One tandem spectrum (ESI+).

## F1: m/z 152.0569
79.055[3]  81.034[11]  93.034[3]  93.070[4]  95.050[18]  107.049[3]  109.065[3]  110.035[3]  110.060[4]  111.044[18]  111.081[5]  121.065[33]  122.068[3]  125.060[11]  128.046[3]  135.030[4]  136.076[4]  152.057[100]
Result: Tentative composition C5H6N5O+. Eluted at 33 s.

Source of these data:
Listed for the study as a whole: Homo sapiens, environmental samples
Instrument: Orbitrap (Q-Exactive)
Preparation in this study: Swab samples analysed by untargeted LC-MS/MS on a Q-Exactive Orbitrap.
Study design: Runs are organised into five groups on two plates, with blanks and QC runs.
Material: swab
MassIVE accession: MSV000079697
